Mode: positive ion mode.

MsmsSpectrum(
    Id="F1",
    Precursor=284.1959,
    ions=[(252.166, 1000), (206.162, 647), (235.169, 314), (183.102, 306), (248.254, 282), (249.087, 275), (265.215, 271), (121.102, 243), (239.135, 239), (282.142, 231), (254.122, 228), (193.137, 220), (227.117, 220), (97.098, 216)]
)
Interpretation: Small ions: 121.102 C9H13+. tR 3.2 min.

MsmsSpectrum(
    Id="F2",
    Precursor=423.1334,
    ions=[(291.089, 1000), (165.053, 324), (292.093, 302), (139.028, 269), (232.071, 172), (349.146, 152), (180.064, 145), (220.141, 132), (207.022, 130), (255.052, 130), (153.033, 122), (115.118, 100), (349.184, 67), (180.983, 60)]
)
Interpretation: Tentative formulas, best first: C18H23N4O6S+, score 0.09. Neutral losses: C5H8O4 to 291.089. tR 2.0 min.

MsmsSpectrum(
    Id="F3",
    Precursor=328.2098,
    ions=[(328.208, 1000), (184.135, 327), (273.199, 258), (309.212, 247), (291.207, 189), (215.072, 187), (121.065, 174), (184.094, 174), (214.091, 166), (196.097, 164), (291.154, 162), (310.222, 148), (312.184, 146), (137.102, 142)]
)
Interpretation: Unassigned. tR 3.3 min.

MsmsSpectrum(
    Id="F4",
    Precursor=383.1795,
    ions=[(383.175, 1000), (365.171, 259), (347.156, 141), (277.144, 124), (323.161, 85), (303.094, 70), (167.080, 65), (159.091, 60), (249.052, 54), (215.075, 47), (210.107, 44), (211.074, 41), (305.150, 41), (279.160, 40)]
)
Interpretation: Tentative formulas, best first: C22H27N2O2S+, score 0.12. Neutral losses: H2O to 365.171, C2H4O2 to 323.161. tR 2.7 min.

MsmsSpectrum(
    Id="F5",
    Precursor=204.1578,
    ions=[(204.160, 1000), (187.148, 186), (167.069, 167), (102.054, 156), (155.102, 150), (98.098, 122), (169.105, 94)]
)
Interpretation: Ion formula C10H22NO3+; adduct and structure open. A better scan would help confirm this. tR 2.6 min.

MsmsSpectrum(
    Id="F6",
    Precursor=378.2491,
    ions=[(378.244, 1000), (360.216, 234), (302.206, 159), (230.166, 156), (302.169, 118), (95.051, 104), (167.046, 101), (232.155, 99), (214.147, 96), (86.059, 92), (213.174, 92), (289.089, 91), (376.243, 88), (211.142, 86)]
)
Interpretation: Small ions: 95.051 C6H7O+, 86.059 C4H8NO+. tR 3.2 min.

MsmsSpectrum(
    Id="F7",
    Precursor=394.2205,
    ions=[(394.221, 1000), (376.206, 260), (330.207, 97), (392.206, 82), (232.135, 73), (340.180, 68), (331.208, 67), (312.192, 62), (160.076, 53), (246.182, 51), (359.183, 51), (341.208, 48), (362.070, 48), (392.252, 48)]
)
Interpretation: Neutral losses: H2O + NH3 to 359.183, CH2O2 + H2O to 330.207. tR 2.9 min.

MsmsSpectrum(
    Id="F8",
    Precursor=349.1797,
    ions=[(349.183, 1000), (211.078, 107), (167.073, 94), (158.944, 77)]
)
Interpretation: Best ion formula, uncertain: C14H30NaO8+. This ion alone may not settle the call. tR 2.3 min.

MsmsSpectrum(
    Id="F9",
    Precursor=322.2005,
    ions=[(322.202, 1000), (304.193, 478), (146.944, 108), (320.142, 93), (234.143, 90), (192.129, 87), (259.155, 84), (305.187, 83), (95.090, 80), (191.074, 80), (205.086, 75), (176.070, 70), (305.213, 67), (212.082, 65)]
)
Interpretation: Best ion formula, uncertain: C18H28NO4+. tR 3.1 min.

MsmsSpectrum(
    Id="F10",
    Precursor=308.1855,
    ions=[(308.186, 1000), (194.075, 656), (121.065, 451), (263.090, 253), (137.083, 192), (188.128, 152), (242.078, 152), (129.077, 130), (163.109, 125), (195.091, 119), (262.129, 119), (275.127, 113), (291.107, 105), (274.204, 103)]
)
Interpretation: Best ion formula, uncertain: C17H26NO4+. A better scan would help confirm this. tR 3.1 min.

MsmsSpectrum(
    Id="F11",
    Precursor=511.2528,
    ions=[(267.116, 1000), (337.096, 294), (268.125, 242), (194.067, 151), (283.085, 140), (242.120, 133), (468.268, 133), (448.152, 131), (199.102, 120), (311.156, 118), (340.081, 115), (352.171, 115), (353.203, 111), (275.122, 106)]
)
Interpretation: Best ion formula, uncertain: C24H40NaO10+. This ion alone may not settle the call. (p = 0.86). tR 3.2 min.

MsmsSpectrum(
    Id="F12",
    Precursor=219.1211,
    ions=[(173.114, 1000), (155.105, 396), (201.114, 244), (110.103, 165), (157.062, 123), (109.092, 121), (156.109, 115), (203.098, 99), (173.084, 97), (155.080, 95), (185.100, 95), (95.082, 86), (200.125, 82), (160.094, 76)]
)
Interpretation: Ion formula C10H19O5+; adduct and structure open. A better scan would help confirm this. tR 2.9 min.

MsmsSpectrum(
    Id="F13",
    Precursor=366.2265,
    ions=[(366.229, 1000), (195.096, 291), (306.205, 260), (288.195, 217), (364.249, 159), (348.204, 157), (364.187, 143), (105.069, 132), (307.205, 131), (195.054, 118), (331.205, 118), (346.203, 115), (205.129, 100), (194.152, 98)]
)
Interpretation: Best ion formula, uncertain: C20H32NO5+. A better scan would help confirm this. tR 3.3 min.

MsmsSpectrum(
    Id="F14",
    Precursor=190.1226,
    ions=[(190.126, 1000), (120.081, 987, "C8H10N+"), (162.045, 632), (128.141, 510), (113.096, 348, "C7H13O+"), (138.961, 303), (91.053, 245, "C7H7+")]
)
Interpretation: Best ion formula, uncertain: C12H16NO+. (p = 0.68). tR 3.0 min.

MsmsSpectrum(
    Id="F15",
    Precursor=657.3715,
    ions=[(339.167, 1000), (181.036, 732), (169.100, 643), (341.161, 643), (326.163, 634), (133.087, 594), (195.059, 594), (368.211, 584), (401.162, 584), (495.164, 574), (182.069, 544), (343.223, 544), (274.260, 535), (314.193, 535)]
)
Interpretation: Best ion formula, uncertain: C28H58NaO15+. This ion alone may not settle the call. tR 3.0 min.

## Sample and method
Source: Homo sapiens
Mass spectrometer: maXis
Treatment: decomposition of donor body outdoors
Method: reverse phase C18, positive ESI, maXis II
Material: skin swab
Extract: 80% methanol
Clinical group: deceased
Study: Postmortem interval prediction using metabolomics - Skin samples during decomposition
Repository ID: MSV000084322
